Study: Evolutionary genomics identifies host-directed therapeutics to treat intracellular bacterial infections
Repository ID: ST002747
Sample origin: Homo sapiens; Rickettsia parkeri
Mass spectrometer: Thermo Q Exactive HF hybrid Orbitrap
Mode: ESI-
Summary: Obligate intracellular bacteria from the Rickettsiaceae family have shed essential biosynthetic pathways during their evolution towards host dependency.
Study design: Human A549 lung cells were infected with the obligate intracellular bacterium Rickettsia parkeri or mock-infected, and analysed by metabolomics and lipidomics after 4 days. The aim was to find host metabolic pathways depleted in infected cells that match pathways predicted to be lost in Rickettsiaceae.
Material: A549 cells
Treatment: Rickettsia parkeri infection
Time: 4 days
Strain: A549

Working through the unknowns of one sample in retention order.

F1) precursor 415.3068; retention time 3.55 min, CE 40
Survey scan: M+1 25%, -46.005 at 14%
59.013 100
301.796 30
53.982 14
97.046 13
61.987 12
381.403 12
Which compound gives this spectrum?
Best ion formula, uncertain: C23H43O6-. A better scan would help confirm this.

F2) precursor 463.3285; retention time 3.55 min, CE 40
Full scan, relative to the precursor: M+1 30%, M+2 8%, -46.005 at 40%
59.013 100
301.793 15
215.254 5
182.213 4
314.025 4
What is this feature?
Best ion formula, uncertain: C24H47O8-. A better scan would help confirm this.

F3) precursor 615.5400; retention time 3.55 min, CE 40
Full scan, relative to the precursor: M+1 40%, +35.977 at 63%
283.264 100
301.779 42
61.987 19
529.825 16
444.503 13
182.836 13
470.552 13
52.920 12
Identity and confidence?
Likely inorganic or metal-containing ion.

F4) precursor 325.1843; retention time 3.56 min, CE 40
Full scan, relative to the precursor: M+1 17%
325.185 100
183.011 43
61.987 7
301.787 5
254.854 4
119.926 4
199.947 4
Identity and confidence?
Best ion formula, uncertain: C18H29O3S-. A better scan would help confirm this.
Peak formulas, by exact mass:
  183.011 C8H7O3S-
  325.185 precursor

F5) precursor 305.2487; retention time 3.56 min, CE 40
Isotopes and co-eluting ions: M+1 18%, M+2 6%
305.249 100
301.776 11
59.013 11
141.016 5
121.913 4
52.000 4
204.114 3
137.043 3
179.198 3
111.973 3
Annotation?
Best ion formula, uncertain: C20H33O2-.

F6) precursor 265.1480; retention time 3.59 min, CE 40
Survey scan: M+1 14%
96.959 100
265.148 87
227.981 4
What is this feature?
Best ion formula, uncertain: C12H25O4S-.
Peak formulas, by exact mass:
  96.959 HO4S-
  265.148 precursor
Candidates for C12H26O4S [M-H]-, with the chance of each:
  Dodecyl sulfate, CCCCCCCCCCCCOS(=O)(=O)O: 30%
  not listed: 70%

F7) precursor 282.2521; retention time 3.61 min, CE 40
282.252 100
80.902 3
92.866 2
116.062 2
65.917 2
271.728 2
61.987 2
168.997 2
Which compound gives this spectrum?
Best ion formula, uncertain: C18H33O2-. The selected precursor is its M+1 isotope peak.

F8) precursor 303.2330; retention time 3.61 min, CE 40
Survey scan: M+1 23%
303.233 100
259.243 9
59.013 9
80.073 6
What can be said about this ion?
Ion C20H31O2-, likely [M-H]- of C20H32O2; structure open.

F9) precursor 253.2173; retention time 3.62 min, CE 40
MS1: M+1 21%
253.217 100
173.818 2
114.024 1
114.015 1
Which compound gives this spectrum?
Best ion formula, uncertain: C16H29O2-. A better scan would help confirm this.

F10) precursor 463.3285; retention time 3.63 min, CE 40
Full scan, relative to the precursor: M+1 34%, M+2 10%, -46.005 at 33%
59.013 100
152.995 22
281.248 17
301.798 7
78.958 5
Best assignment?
Best ion formula, uncertain: C24H47O8-. A better scan would help confirm this.

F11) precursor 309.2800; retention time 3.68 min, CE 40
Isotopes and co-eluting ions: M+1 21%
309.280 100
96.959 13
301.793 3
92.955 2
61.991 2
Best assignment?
Best ion formula, uncertain: C20H37O2-. A better scan would help confirm this.

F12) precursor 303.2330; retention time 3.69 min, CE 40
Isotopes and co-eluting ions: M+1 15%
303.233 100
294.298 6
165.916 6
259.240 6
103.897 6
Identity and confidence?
Ion formula C20H31O2-; adduct and structure open. A better scan would help confirm this.

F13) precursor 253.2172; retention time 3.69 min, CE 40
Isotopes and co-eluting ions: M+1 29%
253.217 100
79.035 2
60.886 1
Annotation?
Best ion formula, uncertain: C16H29O2-. A better scan would help confirm this.

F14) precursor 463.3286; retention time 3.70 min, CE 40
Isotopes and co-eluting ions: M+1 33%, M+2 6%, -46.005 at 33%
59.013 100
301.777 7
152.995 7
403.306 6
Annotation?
Best ion formula, uncertain: C24H47O8-. A better scan would help confirm this.

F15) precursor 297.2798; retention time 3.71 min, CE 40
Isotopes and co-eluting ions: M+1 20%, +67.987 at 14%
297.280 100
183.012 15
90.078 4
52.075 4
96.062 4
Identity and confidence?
Best ion formula, uncertain: C19H37O2-.

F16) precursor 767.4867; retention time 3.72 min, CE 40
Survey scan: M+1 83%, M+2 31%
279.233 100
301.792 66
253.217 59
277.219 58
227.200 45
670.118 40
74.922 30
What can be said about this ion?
Ion C42H72O10P-, likely [M-H]- of C42H73O10P; structure open.

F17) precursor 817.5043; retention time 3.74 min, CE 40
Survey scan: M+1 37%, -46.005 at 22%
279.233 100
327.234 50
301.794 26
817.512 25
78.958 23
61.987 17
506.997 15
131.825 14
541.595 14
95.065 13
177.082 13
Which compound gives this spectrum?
Ion formula C46H74O10P-; adduct and structure open. A better scan would help confirm this.

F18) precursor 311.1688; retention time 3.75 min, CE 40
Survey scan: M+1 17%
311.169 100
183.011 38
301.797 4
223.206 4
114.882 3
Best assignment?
Best ion formula, uncertain: C17H27O3S-.
Peak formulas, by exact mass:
  183.011 C8H7O3S-
  223.206 C15H27O-
  311.169 precursor
Candidates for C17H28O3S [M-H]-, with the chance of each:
  4-undecan-3-ylbenzenesulfonic acid, CCCCCCCCC(CC)c1ccc(S(=O)(=O)O)cc1: 6%
  C11-LAS, CCCCCCC(CCCC)c1ccc(S(=O)(=O)O)cc1: 6%
  4-undecan-2-ylbenzenesulfonic acid, CCCCCCCCCC(C)c1ccc(S(=O)(=O)O)cc1: 6%
  4-undecan-4-ylbenzenesulfonic acid, CCCCCCCC(CCC)c1ccc(S(=O)(=O)O)cc1 (in silico): 3%
  4-undecan-6-ylbenzenesulfonic acid, CCCCCC(CCCCC)c1ccc(S(=O)(=O)O)cc1: 3%
  not listed: 76%

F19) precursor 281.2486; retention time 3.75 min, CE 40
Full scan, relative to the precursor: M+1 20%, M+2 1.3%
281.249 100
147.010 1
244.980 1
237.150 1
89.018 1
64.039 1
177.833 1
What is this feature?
Best ion formula, uncertain: C18H33O2-. A better scan would help confirm this.

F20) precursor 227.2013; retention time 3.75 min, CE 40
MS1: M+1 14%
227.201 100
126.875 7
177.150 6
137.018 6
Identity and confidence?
Best ion formula, uncertain: C14H27O2-. Possibly formed in the source.

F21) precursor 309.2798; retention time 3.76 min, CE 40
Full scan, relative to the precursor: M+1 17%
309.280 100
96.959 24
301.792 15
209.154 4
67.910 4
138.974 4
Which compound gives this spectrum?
Best ion formula, uncertain: C20H37O2-.

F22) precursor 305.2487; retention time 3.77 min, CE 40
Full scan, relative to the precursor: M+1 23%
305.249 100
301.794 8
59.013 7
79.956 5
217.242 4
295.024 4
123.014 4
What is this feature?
Best ion formula, uncertain: C20H33O2-. A better scan would help confirm this.
